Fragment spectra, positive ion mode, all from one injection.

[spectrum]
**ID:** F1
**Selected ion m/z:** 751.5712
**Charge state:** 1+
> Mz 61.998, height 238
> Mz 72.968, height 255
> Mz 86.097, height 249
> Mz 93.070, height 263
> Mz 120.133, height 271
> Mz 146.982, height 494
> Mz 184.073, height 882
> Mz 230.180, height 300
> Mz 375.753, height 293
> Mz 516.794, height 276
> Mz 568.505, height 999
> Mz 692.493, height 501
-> Probably SM 36:2;O2, C41H81N2O6P, as [M+Na]+. It comes off at 2.7 min. Energy setting: 30.

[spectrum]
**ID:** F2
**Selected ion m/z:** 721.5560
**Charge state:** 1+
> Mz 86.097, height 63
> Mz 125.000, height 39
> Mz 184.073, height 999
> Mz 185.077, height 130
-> Probably PE 34:0, C39H78NO8P, as [M+H]+. The selected precursor is its M+1 isotope peak. (p = 0.77). It comes off at 2.7 min. Energy setting: 30.

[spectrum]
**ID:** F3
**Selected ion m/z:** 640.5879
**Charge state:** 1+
> Mz 53.081, height 32
> Mz 55.035, height 31
> Mz 255.232, height 249, assignment C16H31O2+
> Mz 283.263, height 999, assignment C18H35O2+
> Mz 311.263, height 48
> Mz 311.294, height 273
> Mz 640.583, height 101, assignment C39H78NO5+ (precursor)
-> Ion formula probably C39H78NO5+. It comes off at 2.8 min. Energy setting: 30.

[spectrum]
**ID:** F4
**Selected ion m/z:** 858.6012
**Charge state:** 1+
> Mz 67.085, height 116
> Mz 144.864, height 127
> Mz 151.960, height 121
> Mz 184.073, height 999, assignment C5H15NO4P+
-> Ion C50H85NO8P+, likely [M+H]+ of C50H84NO8P; structure open. Class: Glycerophospholipids. (p = 0.82). It comes off at 2.8 min. Energy setting: 30.

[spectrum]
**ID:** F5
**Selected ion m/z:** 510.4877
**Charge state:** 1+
> Mz 65.894, height 229
> Mz 236.238, height 999, assignment C16H30N+
> Mz 264.270, height 443, assignment C18H34N+
> Mz 302.673, height 280
> Mz 390.694, height 293
-> A weak lead: Cer 32:1;O2, C32H63NO3, [M+H]+. (p = 0.53). It comes off at 2.8 min. Energy setting: 30.

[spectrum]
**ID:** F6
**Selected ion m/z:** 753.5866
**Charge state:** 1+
> Mz 60.031, height 47
> Mz 86.097, height 344, assignment C5H12N+
> Mz 146.982, height 381, assignment C2H5NaO4P+
> Mz 161.031, height 59
> Mz 230.139, height 60
> Mz 570.522, height 999
> Mz 588.016, height 73
> Mz 694.517, height 396, assignment C38H74NNaO6P+
> Mz 753.586, height 85, assignment C41H83N2NaO6P+ (precursor)
-> Composition C41H83N2NaO6P+; not identified further. Class: Sphingolipids. (p = 0.98). It comes off at 2.8 min. Energy setting: 30.

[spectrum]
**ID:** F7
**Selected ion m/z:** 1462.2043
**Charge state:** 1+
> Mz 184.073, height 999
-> Probably SM 36:1;O2, C41H83N2O6P, as [2M+H]+. Another ion of the same compound would help confirm this. (p = 0.75). It comes off at 2.8 min. Energy setting: 30.

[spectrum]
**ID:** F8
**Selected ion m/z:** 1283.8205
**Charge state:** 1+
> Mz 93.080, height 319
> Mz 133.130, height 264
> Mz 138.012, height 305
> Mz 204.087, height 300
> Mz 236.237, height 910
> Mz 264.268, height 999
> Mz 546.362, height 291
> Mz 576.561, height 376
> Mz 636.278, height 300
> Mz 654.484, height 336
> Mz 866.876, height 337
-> Ion formula probably C64H119N2O23+. It comes off at 2.8 min. Energy setting: 30.

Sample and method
Species: Homo sapiens
Acquired on: Thermo Q Exactive Orbitrap
Clinical group: healthy control
Extract: methanol
Material: whole blood
Method: reversed-phase C18, positive mode
Sample metadata: chromatography: Reversed phase; Phenomenex Kinetex C18 (30 x 2.1mm,1.7um); sample source: Whole blood
Title: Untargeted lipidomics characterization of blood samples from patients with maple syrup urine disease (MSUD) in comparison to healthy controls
